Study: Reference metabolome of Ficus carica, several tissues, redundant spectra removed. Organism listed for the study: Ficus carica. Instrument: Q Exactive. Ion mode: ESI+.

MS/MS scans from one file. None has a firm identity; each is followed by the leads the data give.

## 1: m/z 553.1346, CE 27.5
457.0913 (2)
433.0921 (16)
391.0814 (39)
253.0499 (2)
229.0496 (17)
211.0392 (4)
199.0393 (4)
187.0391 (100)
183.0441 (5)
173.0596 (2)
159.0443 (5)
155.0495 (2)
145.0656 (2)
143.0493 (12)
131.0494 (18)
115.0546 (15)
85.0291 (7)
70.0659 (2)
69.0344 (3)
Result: Ion C28H25O12+, likely [M+H]+ of C28H24O12; structure open. Confidence 0.73.

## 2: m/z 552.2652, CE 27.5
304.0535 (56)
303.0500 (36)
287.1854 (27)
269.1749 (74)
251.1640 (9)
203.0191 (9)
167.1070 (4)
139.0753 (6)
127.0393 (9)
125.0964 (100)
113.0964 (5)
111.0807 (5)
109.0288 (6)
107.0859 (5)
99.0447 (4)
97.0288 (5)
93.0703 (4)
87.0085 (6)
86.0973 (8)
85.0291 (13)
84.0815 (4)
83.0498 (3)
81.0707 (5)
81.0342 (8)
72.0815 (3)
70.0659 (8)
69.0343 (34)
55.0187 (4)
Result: Best ion formula, uncertain: C24H42NO13+. Confidence 0.83.

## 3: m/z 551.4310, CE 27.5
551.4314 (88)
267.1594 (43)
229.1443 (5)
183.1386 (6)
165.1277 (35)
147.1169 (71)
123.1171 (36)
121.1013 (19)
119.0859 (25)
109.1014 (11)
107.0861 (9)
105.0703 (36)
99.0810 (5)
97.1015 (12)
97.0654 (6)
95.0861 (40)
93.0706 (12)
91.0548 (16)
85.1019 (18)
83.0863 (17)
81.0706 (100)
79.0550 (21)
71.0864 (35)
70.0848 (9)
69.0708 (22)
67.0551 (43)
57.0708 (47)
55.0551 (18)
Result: Ion C33H59O6+, likely [M+H]+ of C33H58O6; structure open. Confidence 0.73.

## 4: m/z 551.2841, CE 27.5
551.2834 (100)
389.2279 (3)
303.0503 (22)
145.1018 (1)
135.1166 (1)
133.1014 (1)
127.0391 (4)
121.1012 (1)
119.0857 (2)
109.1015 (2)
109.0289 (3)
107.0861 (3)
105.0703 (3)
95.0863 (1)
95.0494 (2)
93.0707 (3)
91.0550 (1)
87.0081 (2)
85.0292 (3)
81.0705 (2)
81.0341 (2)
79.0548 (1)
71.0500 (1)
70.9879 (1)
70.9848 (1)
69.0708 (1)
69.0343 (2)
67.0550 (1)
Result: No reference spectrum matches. Candidate ion formulas, none certain: C29H43O10+, score 0.13. By mass alone: 127.0391 C6H7O3+, 109.1015 C8H13+, 109.0289 C6H5O2+, 107.0861 C8H11+, 105.0703 C8H9+, 95.0494 C6H7O+, 81.0705 C6H9+, 81.0341 C5H5O+.

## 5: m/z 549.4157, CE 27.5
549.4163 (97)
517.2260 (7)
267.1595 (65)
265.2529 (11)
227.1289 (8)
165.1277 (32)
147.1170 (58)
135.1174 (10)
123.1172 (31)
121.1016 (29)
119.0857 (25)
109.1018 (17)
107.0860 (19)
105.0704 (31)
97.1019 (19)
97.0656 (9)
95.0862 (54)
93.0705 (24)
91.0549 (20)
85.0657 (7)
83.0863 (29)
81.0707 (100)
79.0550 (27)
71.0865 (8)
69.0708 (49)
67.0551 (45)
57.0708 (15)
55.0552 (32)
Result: Best ion formula, uncertain: C33H57O6+. The call may need more than this one scan. Confidence 0.54.

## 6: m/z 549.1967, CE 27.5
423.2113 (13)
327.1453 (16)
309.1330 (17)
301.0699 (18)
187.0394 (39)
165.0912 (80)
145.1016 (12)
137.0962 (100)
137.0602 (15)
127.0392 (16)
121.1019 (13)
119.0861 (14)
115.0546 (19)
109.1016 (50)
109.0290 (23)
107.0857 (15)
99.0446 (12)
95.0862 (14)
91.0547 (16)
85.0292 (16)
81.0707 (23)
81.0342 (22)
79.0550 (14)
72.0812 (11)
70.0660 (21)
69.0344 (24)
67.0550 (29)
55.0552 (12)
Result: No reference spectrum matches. Formula: undetermined. By mass alone: 137.0962 C9H13O+, 137.0602 C8H9O2+, 127.0392 C6H7O3+, 115.0546 C9H7+, 109.1016 C8H13+, 109.0290 C6H5O2+, 107.0857 C8H11+, 91.0547 C7H7+. Commonly read as 91.0547 (benzyl or tropylium), though other structures fit.

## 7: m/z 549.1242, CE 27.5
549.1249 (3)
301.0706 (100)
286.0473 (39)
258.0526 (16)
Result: Tentatively Luteolin 4'-methyl ether 7-(6''-malonylglucoside), COc1ccc(-c2cc(=O)c3c(O)cc(OC4OC(COC(=O)CC(=O)O)C(O)C(O)C4O)cc3o2)cc1O or a related isomer (C25H24O14, [M+H]+). Likely class: Flavonoids. Confidence 0.52.
Ranked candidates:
- Luteolin 4'-methyl ether 7-(6''-malonylglucoside), COc1ccc(-c2cc(=O)c3c(O)cc(OC4OC(COC(=O)CC(=O)O)C(O)C(O)C4O)cc3o2)cc1O as [M+H]+ (0.17)
- Chrysoeriol 7-O-(6''-malonyl-glucoside), COc1cc(-c2cc(=O)c3c(O)cc(OC4OC(COC(=O)CC(=O)O)C(O)C(O)C4O)cc3o2)ccc1O as [M+H]+ (0.06)
- Peonidin 3-(6''-malonyl-glucoside), COc1cc(-c2[o+]c3cc(O)cc(O)c3cc2OC2OC(COC(=O)CC(=O)O)C(O)C(O)C2O)ccc1O as [M]+ (0.05)
- other (0.72)

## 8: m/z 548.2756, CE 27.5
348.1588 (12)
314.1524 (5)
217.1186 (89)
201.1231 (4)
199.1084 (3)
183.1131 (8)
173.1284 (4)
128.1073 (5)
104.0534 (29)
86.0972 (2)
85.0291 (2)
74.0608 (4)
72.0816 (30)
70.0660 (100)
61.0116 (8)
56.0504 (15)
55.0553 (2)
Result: Best ion formula, uncertain: C23H42N5O8S+. Confidence 0.60.
Ranked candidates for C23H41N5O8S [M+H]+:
- CSCCC(NC(=O)C(N)C(C)C)C(=O)NC(C(=O)N1CCCC1C(=O)NC(C(=O)O)C(C)O)C(C)O (in silico) (0.11)
- other (0.89)

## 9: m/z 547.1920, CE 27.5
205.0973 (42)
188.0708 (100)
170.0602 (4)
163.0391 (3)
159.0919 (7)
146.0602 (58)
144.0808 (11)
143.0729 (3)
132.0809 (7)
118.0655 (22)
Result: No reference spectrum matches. Candidate ion formulas, none certain: C26H31N2O11+, score 0.38. By mass alone: 159.0919 C10H11N2+, 144.0808 C10H10N+, 132.0809 C9H10N+, 118.0655 C8H8N+.

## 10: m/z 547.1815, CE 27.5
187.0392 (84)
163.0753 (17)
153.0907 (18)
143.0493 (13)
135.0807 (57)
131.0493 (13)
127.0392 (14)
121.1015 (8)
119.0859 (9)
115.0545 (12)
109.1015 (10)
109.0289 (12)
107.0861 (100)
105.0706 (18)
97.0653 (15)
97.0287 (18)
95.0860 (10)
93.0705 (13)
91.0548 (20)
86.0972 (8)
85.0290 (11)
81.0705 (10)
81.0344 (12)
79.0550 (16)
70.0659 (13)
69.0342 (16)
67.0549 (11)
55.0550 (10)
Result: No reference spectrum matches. Formula: undetermined. By mass alone: 135.0807 C9H11O+, 127.0392 C6H7O3+, 107.0861 C8H11+, 105.0706 C8H9+, 97.0653 C6H9O+, 97.0287 C5H5O2+, 93.0705 C7H9+, 91.0548 C7H7+. Commonly read as 91.0548 (benzyl or tropylium), though other structures fit.

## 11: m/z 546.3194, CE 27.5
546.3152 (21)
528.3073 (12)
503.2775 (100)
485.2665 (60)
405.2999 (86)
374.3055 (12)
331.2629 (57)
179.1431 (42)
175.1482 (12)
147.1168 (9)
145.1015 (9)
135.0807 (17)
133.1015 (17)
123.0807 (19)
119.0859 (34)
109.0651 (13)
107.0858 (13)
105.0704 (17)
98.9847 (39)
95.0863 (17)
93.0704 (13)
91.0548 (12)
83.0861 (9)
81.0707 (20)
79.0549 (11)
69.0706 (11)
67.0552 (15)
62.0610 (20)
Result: Ion C27H49NO8P+, likely [M+H]+ of C27H48NO8P; structure open. Confidence 0.89.
Ranked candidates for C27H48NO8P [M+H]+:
- CCCCCc1oc(C=CCCCCCCCCC(=O)OCC(O)COP(=O)(O)OCCN)c(C)c1C (in silico) (0.14)
- CCCCCc1oc(C=CCCCCCCCCC(=O)OC(CO)COP(=O)(O)OCCN)c(C)c1C (in silico) (0.03)
- other (0.83)

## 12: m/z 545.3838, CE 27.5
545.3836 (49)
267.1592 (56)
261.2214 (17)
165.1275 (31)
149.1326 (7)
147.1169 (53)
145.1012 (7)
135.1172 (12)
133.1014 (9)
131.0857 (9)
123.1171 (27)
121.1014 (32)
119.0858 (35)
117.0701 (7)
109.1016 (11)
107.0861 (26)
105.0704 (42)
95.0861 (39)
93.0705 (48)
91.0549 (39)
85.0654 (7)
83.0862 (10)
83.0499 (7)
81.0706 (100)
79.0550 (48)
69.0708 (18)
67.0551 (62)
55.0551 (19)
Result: Best ion formula, uncertain: C33H53O6+.

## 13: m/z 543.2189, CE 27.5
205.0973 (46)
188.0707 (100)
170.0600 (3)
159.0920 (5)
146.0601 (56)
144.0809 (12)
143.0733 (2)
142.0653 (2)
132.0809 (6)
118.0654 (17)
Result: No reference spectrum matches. Candidate ion formulas, none certain: C24H35N2O12+, score 0.80. By mass alone: 144.0809 C10H10N+, 132.0809 C9H10N+, 118.0654 C8H8N+.

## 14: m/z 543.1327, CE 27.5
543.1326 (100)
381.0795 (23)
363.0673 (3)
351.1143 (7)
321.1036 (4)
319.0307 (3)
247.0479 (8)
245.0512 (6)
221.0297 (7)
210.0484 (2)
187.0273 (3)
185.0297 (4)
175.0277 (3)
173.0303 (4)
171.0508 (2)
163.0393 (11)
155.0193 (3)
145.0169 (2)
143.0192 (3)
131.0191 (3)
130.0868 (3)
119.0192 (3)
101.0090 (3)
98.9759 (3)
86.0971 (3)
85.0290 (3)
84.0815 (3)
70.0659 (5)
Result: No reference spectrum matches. Candidate ion formulas, none certain: C17H28N4O14P+, score 0.11. Precursor loses C6H10O5 to 381.0795. By mass alone: 130.0868 C6H12NO2+, 85.0290 C4H5O2+, 84.0815 C5H10N+. Commonly read as 84.0815 (lysine or pipecolate immonium), though other structures fit.

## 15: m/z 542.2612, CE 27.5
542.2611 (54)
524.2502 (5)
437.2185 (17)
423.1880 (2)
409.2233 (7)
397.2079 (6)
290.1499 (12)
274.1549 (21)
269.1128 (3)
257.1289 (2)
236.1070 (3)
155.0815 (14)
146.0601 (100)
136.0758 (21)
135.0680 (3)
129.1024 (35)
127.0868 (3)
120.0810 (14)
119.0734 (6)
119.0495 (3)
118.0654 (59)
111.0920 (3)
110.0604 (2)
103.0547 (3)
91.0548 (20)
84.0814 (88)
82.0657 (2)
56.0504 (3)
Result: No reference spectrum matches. Candidate ion formulas, none certain: C27H36N5O7+, score 0.40. By mass alone: 155.0815 C7H11N2O2+, 136.0758 C8H10NO+, 129.1024 C6H13N2O+, 120.0810 C8H10N+, 118.0654 C8H8N+, 91.0548 C7H7+, 84.0814 C5H10N+. Commonly read as 136.0758 (tyrosine immonium), 91.0548 (benzyl or tropylium), 84.0814 (lysine or pipecolate immonium), though other structures fit.

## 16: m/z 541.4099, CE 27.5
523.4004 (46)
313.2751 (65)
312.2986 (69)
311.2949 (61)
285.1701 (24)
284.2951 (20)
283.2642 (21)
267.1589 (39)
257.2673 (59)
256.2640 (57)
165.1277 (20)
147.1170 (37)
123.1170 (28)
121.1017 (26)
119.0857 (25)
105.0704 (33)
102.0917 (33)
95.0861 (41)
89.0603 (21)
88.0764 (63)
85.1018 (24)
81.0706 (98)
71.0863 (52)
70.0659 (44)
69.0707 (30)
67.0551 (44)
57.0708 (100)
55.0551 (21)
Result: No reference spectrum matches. Formula: undetermined. Precursor loses H2O to 523.4004. By mass alone: 147.1170 C11H15+, 123.1170 C9H15+, 121.1017 C9H13+, 119.0857 C9H11+, 105.0704 C8H9+, 102.0917 C5H12NO+, 95.0861 C7H11+, 85.1018 C6H13+.

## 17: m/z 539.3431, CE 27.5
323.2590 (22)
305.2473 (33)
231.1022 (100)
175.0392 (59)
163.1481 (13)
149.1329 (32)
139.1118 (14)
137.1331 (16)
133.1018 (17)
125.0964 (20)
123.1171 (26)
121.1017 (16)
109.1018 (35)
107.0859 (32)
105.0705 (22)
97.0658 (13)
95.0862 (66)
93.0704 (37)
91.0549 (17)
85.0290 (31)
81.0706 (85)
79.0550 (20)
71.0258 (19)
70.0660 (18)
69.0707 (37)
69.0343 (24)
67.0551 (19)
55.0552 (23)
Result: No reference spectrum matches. Formula: undetermined. By mass alone: 149.1329 C11H17+, 123.1171 C9H15+, 109.1018 C8H13+, 107.0859 C8H11+, 105.0705 C8H9+, 95.0862 C7H11+, 93.0704 C7H9+, 85.0290 C4H5O2+.

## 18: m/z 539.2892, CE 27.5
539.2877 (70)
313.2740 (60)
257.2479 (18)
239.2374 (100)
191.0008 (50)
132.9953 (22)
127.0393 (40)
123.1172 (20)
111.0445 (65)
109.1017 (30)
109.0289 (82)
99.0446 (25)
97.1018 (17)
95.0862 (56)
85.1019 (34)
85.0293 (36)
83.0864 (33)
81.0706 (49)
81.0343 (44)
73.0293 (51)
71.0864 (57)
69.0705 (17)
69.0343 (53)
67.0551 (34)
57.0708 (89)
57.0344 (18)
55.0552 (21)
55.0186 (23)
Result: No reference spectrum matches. Formula: undetermined. By mass alone: 127.0393 C6H7O3+, 123.1172 C9H15+, 111.0445 C6H7O2+, 109.1017 C8H13+, 109.0289 C6H5O2+, 99.0446 C5H7O2+, 97.1018 C7H13+, 95.0862 C7H11+.

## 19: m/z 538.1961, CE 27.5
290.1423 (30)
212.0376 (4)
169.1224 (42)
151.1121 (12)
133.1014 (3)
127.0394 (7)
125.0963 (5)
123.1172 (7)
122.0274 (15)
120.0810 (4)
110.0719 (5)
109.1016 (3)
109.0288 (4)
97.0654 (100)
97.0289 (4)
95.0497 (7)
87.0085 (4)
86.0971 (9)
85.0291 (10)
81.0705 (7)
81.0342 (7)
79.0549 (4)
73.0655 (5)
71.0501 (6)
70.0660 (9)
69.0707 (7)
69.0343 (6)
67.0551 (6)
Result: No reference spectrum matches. Formula: undetermined. By mass alone: 169.1224 C10H17O2+, 151.1121 C10H15O+, 127.0394 C6H7O3+, 123.1172 C9H15+, 97.0654 C6H9O+, 95.0497 C6H7O+, 86.0971 C5H12N+, 85.0291 C4H5O2+.
